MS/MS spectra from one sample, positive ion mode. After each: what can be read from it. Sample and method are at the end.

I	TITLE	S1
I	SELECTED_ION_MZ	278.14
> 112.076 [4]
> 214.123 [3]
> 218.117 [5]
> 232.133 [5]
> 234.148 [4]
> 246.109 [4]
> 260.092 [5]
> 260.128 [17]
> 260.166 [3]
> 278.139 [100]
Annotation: By mass alone: 112.076 C6H10NO+. Observed at 3.0 min.

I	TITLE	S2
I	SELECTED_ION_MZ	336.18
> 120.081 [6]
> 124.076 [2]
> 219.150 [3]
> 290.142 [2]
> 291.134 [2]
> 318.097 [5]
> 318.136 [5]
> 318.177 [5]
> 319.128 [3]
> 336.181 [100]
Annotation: By mass alone: 124.076 C7H10NO+, 120.081 C8H10N+. Observed at 3.0 min.

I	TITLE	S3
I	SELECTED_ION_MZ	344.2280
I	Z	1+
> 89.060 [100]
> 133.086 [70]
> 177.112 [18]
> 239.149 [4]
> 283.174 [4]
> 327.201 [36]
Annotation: By mass alone: 133.086 C6H13O3+, 89.060 C4H9O2+. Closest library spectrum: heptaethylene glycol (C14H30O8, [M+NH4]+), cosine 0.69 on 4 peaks; too weak to name it. Observed at 3.2 min.

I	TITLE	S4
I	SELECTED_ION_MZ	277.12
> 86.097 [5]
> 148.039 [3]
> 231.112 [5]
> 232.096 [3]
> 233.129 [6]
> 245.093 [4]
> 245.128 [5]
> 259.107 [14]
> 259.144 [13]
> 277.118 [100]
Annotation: By mass alone: 86.097 C5H12N+. Observed at 2.9 min.

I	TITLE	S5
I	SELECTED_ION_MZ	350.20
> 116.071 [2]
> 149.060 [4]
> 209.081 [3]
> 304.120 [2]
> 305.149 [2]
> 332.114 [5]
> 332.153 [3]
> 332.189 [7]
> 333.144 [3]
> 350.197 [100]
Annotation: By mass alone: 116.071 C5H10NO2+. Observed at 3.0 min.

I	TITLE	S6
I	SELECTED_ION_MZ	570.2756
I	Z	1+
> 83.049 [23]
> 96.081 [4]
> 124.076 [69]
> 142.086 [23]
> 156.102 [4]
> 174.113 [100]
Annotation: By mass alone: 174.113 C8H16NO3+, 142.086 C7H12NO2+, 124.076 C7H10NO+, 83.049 C5H7O+. Observed at 2.9 min.

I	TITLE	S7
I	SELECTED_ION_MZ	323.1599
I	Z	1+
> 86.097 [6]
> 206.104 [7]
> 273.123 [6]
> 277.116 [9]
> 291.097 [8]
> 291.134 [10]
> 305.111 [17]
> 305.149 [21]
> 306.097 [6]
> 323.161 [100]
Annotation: By mass alone: 86.097 C5H12N+. Observed at 3.2 min.

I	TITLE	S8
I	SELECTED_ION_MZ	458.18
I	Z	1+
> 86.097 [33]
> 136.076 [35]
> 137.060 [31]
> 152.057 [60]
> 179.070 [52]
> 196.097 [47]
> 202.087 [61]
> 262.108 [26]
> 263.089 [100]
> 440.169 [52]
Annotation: By mass alone: 136.076 C8H10NO+, 86.097 C5H12N+. Observed at 3.3 min.

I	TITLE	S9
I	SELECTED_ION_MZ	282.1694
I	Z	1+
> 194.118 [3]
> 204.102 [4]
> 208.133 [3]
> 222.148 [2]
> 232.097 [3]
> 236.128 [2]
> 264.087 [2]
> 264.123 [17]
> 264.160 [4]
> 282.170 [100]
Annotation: Unknown. Observed at 2.9 min.

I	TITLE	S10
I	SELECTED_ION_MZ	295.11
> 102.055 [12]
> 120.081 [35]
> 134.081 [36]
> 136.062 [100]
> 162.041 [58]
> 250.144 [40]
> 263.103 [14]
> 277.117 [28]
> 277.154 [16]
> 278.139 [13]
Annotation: By mass alone: 162.041 C6H4N5O+, 136.062 C5H6N5+, 134.081 C5H12NO3+, 120.081 C8H10N+, 102.055 C4H8NO2+. Observed at 3.1 min.

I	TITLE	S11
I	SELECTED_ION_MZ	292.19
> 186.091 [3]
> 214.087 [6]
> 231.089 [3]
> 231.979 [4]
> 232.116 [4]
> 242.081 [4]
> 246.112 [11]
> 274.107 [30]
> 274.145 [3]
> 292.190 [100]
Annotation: Likely calcium adduct ion: CaC11H30N3O3+. Confidence 0.53. Observed at 3.1 min.

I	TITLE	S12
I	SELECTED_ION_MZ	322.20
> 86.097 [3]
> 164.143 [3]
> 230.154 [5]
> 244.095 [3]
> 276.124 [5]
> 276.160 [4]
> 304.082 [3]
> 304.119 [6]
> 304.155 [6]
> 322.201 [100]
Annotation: By mass alone: 164.143 C11H18N+, 86.097 C5H12N+. Observed at 3.2 min.

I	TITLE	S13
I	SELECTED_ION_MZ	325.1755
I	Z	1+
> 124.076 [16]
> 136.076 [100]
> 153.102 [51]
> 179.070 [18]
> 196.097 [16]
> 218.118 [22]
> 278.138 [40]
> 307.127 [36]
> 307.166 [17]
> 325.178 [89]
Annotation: By mass alone: 153.102 C8H13N2O+, 136.076 C8H10NO+, 124.076 C7H10NO+. Observed at 3.0 min.

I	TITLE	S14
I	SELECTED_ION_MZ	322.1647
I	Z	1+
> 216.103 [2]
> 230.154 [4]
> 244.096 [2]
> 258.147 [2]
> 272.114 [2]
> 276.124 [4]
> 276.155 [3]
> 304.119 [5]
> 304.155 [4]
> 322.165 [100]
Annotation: Not annotated. Observed at 3.2 min.

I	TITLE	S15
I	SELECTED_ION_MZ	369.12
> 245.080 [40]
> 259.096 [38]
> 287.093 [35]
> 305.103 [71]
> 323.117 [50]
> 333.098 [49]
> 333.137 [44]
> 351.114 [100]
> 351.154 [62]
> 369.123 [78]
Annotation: Unassigned. Observed at 3.2 min.

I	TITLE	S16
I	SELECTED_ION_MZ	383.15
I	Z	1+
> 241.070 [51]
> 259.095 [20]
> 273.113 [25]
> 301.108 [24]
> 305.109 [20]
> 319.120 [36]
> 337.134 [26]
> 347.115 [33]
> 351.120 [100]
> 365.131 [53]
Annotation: Likely calcium adduct ion: CaC13H30N3O5Cl+. Confidence 0.70. Observed at 3.3 min.

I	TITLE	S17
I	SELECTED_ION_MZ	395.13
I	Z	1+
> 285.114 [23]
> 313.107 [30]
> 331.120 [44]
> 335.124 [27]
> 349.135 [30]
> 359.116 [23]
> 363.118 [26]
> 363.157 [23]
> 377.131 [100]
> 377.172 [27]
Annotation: Not annotated. Observed at 3.0 min.

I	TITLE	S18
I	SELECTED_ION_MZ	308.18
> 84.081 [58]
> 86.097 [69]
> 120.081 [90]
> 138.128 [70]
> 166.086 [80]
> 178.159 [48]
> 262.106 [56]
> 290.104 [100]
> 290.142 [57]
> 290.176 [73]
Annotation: By mass alone: 138.128 C9H16N+, 120.081 C8H10N+, 86.097 C5H12N+, 84.081 C5H10N+. Observed at 3.0 min.

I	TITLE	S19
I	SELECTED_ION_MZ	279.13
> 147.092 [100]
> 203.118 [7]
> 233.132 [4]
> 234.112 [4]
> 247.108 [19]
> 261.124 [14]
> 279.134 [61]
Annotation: Unassigned. Observed at 3.1 min.

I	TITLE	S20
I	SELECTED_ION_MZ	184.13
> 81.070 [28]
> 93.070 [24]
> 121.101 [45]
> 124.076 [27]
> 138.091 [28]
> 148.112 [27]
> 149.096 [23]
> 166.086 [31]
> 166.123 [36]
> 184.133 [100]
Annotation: By mass alone: 138.091 C8H12NO+, 124.076 C7H10NO+. Observed at 3.1 min.

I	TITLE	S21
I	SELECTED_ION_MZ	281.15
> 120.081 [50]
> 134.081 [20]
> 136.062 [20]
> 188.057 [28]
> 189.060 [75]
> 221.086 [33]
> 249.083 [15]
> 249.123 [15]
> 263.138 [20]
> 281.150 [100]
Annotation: By mass alone: 136.062 C5H6N5+, 134.081 C5H12NO3+, 120.081 C8H10N+. Observed at 3.1 min.

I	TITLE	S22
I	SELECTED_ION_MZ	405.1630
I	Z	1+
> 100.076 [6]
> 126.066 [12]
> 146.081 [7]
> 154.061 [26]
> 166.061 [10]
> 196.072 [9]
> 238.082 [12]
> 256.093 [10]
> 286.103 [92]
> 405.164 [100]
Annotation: By mass alone: 154.061 C6H8N3O2+, 146.081 C6H12NO3+, 126.066 C5H8N3O+, 100.076 C5H10NO+. Observed at 3.0 min.

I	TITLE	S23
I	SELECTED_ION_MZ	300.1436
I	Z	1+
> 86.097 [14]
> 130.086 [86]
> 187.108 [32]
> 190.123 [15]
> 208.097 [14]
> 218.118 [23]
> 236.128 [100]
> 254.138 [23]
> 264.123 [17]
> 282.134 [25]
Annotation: By mass alone: 130.086 C6H12NO2+, 86.097 C5H12N+. Observed at 3.2 min.

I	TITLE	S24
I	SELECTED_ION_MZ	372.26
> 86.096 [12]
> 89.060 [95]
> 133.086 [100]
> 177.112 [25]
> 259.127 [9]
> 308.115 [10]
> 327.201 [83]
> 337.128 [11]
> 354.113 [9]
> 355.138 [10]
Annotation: By mass alone: 133.086 C6H13O3+, 89.060 C4H9O2+, 86.096 C5H12N+. Observed at 3.1 min.

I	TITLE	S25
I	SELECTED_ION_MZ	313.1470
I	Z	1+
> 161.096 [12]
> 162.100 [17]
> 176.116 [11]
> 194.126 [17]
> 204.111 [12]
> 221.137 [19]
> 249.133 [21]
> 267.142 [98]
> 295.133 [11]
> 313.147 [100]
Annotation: Best ion formula, uncertain: C15H22NO6+. What was isolated is the M+1 isotope of that ion. Observed at 3.2 min.

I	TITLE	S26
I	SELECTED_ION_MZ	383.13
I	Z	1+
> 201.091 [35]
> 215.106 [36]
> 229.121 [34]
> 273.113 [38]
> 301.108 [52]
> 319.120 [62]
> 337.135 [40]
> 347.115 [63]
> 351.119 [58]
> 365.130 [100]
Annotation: Likely calcium adduct ion: CaC18H28O4Cl+. Confidence 0.62. Observed at 3.2 min.

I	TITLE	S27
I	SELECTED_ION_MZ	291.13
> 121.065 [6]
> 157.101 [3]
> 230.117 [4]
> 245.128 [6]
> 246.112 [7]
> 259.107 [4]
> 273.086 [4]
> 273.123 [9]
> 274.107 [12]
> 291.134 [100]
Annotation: By mass alone: 121.065 C8H9O+. Observed at 3.2 min.

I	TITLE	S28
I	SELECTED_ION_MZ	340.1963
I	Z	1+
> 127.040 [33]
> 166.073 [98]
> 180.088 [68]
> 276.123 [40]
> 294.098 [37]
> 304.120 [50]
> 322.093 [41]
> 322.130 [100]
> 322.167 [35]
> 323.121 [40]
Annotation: By mass alone: 166.073 C6H8N5O+. Observed at 3.1 min.

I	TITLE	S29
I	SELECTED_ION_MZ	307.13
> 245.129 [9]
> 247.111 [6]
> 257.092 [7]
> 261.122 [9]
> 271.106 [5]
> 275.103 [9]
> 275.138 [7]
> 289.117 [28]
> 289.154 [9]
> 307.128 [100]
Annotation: Unknown. Observed at 3.0 min.

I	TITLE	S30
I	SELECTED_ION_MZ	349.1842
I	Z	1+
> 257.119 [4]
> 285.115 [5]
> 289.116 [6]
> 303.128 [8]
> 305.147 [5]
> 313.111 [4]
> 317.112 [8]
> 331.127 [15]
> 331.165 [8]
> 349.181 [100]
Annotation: Unassigned. Observed at 3.2 min.

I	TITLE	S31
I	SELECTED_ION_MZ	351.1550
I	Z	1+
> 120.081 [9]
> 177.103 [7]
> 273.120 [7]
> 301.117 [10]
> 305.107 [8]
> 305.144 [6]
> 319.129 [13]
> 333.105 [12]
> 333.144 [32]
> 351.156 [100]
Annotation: By mass alone: 120.081 C8H10N+. Observed at 3.0 min.

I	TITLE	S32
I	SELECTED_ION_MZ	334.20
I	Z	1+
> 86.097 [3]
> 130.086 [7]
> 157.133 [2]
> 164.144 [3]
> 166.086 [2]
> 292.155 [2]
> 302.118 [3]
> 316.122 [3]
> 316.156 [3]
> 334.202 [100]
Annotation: By mass alone: 164.144 C11H18N+, 157.133 C8H17N2O+, 130.086 C6H12NO2+, 86.097 C5H12N+. Observed at 3.2 min.

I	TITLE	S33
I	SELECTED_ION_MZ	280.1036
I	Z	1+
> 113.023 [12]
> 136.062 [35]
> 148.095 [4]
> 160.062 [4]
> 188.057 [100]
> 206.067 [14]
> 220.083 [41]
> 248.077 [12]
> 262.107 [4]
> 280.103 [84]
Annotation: By mass alone: 136.062 C5H6N5+, 113.023 C5H5O3+. Observed at 3.1 min.

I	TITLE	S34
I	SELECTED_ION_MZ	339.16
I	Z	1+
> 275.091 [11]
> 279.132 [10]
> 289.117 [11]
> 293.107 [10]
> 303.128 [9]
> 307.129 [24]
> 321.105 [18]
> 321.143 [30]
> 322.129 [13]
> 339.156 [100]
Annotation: Likely calcium adduct ion: CaC15H27N2O4+. Confidence 0.58. Observed at 3.2 min.

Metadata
Source given for the study: environmental samples
Instrument: Q Exactive
Extract: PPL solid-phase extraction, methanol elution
Latitude and longitude as deposited: 34.85 N, 121.42 W
Method: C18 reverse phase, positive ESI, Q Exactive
Material: seawater dissolved organic matter
Project: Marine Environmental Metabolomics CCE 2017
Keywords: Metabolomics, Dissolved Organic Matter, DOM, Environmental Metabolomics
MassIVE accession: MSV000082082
